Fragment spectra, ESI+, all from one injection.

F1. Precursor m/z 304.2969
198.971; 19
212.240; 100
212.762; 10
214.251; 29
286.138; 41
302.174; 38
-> Best ion formula, uncertain: C21H38N+. Class: Benzene and substituted derivatives. This scan alone may not settle the call. Retention 7.9 min.
Peaks:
m/z 212.240 C14H30N+
m/z 214.251 C14H32N+

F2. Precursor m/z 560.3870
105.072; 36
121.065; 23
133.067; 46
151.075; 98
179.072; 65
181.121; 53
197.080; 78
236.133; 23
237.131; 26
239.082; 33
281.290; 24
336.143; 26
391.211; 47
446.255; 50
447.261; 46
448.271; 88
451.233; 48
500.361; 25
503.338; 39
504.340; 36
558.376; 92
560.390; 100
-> Best ion formula, uncertain: C31H55NNaO6+. This scan alone may not settle the call. Retention 7.9 min.
Peaks:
m/z 105.072 C8H9+
m/z 133.067 C9H9O+
m/z 179.072 C10H11O3+
m/z 237.131 C10H21O6+
m/z 336.143 C15H23NNaO6+
m/z 391.211 C20H32NaO6+
m/z 446.255 C23H37NNaO6+
m/z 448.271 C23H39NNaO6+
m/z 503.338 C28H48NaO6+
m/z 560.390 C31H55NNaO6+ precursor

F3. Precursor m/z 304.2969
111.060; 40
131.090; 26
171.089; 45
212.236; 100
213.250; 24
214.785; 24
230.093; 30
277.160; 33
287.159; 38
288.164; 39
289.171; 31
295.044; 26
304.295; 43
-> Best ion formula, uncertain: C21H38N+. This scan alone may not settle the call. Some main peaks are unassigned, so the spectrum may be mixed. Retention 7.9 min.

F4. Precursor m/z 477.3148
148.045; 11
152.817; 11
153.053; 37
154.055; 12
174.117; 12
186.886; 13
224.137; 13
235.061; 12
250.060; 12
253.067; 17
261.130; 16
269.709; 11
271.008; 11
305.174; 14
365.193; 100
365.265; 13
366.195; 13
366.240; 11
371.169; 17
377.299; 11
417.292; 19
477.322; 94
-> Likely formula C26H46O6 ([M+Na]+, ion C26H46NaO6+). This scan alone may not settle the call. Retention 7.9 min.
Peaks:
m/z 305.174 C16H26NaO4+
m/z 365.193 C18H30NaO6+
m/z 365.265 C20H38NaO4+
m/z 377.299 C22H42NaO3+
m/z 477.322 C26H46NaO6+ precursor

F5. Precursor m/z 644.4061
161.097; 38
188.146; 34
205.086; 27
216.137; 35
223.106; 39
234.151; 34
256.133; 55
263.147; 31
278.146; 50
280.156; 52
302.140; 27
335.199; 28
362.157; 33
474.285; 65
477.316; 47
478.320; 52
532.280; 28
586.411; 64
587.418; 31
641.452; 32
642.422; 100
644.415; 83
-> No confident match or formula. Retention 8.0 min.

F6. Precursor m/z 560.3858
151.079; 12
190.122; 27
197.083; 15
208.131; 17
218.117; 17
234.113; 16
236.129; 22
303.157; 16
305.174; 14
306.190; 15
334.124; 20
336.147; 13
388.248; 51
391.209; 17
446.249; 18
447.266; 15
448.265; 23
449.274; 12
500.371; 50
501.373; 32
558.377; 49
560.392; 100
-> Best ion formula, uncertain: C31H55NNaO6+. This scan alone may not settle the call. Retention 8.0 min.
Peaks:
m/z 197.083 C10H13O4+
m/z 208.131 C10H19NNaO2+
m/z 306.190 C14H28NO6+
m/z 334.124 C15H21NNaO6+
m/z 388.248 C21H35NNaO4+
m/z 391.209 C20H32NaO6+
m/z 446.249 C23H37NNaO6+
m/z 448.265 C23H39NNaO6+
m/z 500.371 C29H51NNaO4+
m/z 560.392 C31H55NNaO6+ precursor

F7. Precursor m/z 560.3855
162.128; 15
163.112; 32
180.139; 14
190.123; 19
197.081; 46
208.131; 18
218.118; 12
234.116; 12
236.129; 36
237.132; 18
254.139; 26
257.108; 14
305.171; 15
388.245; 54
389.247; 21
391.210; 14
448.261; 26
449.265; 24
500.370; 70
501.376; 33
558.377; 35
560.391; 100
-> Best ion formula, uncertain: C31H55NNaO6+. This scan alone may not settle the call. Retention 8.0 min.
Peaks:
m/z 163.112 C11H15O+
m/z 180.139 C11H18NO+
m/z 190.123 C12H16NO+
m/z 197.081 C10H13O4+
m/z 208.131 C10H19NNaO2+
m/z 237.132 C10H21O6+
m/z 305.171 C16H26NaO4+
m/z 388.245 C21H35NNaO4+
m/z 391.210 C20H32NaO6+
m/z 500.370 C29H51NNaO4+
m/z 560.391 C31H55NNaO6+ precursor

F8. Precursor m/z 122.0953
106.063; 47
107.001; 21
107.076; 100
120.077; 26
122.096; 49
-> Composition C8H12N+; not identified further. This scan alone may not settle the call. Some main peaks are unassigned, so the spectrum may be mixed. Retention 8.0 min.

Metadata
Acquired on: maXis
Material: natural product library compound MLS000876987
Method: Bruker maXis qTOF, positive ESI, C18 reversed phase LC-MS/MS
Run type: standard
Data set: NIH Natural Products Library
Accession: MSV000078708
